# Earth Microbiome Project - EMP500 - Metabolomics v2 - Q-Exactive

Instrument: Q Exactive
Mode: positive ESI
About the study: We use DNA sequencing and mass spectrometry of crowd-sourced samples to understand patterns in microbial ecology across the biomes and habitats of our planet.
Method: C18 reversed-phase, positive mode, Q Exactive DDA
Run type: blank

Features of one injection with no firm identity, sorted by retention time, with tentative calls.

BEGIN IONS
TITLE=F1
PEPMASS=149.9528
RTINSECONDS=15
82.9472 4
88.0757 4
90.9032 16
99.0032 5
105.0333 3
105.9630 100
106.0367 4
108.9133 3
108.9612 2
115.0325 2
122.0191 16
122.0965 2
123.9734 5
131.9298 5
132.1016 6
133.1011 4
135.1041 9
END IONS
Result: Reads as inorganic or metal-containing ion. This scan alone may not settle the call.

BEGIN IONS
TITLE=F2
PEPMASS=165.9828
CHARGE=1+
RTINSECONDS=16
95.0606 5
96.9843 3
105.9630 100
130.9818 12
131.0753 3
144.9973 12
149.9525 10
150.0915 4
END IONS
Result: Reads as inorganic or metal-containing ion.

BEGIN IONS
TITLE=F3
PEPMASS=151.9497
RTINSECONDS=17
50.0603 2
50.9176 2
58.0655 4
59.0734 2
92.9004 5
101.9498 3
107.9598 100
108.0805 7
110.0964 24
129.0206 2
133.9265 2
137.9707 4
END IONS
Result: Reads as inorganic or metal-containing ion.

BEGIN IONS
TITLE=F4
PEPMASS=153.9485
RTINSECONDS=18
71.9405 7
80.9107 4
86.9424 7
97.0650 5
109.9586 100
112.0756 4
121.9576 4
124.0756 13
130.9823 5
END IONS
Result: Reads as inorganic or metal-containing ion.

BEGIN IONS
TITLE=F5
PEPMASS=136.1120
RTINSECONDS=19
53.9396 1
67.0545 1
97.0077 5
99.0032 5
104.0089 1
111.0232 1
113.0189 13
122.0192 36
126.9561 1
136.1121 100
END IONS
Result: Tentative composition C9H14N+.

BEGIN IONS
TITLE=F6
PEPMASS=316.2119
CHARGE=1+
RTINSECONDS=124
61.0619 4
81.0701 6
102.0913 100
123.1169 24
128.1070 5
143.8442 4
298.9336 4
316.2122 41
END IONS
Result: Likely formula C16H29NO5 ([M+H]+, ion C16H30NO5+). Class: Fatty Acyls.
Possible structures for C16H29NO5 [M+H]+ (probability): 11% COC(=O)CCC(=O)OCCN1C(C)(C)CC(O)CC1(C)C; 3% CC1(C)CC(OC(=O)CCCC(=O)O)CC(C)(C)N1CCO (in silico); 3% COC(=O)CCC(=O)OC1CC(C)(C)N(CCO)C(C)(C)C1 (in silico); 83% not listed
Peak formulas, by exact mass: 316.2122 C16H30NO5+ precursor; 128.1070 C7H14NO+; 123.1169 C9H15+; 102.0913 C5H12NO+; 81.0701 C6H9+

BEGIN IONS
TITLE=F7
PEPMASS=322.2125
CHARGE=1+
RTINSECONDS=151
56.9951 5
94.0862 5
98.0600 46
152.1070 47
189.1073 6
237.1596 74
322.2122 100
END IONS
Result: Likely formula C17H27N3O3 ([M+H]+, ion C17H28N3O3+).
Peak formulas, by exact mass: 322.2122 C17H28N3O3+ precursor; 237.1596 C13H21N2O2+ loss of C4H7NO; 152.1070 C9H14NO+; 98.0600 C5H8NO+

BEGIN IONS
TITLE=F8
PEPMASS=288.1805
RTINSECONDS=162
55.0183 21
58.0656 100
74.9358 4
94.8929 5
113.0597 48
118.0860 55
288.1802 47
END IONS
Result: Tentative composition C14H26NO5+.
Peak formulas, by exact mass: 288.1802 C14H26NO5+ precursor; 118.0860 C5H12NO2+; 113.0597 C6H9O2+; 58.0656 C3H8N+; 55.0183 C3H3O+

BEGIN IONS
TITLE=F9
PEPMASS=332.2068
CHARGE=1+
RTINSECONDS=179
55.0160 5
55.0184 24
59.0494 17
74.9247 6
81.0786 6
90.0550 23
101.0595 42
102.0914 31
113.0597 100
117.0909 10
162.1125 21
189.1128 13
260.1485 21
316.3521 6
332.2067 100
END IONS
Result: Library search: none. Tentative formulas, best first: C16H30NO6+ (85% of fragment height). If C16H30NO6+: peaks explained: 260.1485 C12H22NO5+, 189.1128 C9H17O4+, 162.1125 C7H16NO3+, 117.0909 C6H13O2+, 113.0597 C6H9O2+, 102.0914 C5H12NO+, 101.0595 C5H9O2+, 90.0550 C3H8NO2+, 59.0494 C3H7O+, 55.0184 C3H3O+.

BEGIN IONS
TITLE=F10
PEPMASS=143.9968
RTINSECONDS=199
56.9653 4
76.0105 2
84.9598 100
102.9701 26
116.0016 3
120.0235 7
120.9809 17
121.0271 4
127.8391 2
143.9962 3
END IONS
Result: Reads as calcium adduct ion (CaC4H5N2Na+).

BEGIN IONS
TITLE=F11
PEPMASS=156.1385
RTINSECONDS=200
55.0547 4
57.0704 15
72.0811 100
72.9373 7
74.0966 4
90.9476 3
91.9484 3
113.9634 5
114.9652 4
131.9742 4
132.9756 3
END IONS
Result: Likely formula C9H17NO ([M+H]+, ion C9H18NO+).
Peak formulas, by exact mass: 74.0966 C4H12N+ loss of C5H6O; 72.0811 C4H10N+ loss of C5H8O; 57.0704 C4H9+ loss of C5H9NO; 55.0547 C4H7+

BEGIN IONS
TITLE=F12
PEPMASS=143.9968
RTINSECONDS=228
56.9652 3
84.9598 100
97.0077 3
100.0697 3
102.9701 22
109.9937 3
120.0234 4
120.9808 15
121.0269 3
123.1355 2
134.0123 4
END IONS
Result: Reads as calcium adduct ion (CaC4H5N2Na+).

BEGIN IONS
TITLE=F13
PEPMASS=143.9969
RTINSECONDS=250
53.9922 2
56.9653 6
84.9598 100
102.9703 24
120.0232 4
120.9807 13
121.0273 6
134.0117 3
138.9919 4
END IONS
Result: Reads as calcium adduct ion (CaC4H5N2Na+).

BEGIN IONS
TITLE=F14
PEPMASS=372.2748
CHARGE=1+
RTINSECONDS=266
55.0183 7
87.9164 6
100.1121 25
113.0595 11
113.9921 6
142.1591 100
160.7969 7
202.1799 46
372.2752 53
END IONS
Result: Tentative composition C20H38NO5+.
Peak formulas, by exact mass: 372.2752 C20H38NO5+ precursor; 202.1799 C11H24NO2+; 142.1591 C9H20N+; 113.0595 C6H9O2+; 100.1121 C6H14N+; 55.0183 C3H3O+

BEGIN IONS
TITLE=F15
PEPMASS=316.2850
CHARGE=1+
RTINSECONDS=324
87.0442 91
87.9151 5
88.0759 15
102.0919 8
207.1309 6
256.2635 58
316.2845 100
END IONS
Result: Tentatively 2-[dodecyl(2-hydroxyethyl)amino]ethyl acetate, CCCCCCCCCCCCN(CCO)CCOC(C)=O or a related isomer (C18H37NO3, [M+H]+).
Possible structures for C18H37NO3 [M+H]+ (probability): 35% 2-[dodecyl(2-hydroxyethyl)amino]ethyl acetate, CCCCCCCCCCCCN(CCO)CCOC(C)=O; 65% not listed
Peak formulas, by exact mass: 316.2845 C18H38NO3+ precursor; 256.2635 C16H34NO+ loss of C2H4O2; 102.0919 C5H12NO+; 88.0759 C4H10NO+; 87.0442 C4H7O2+
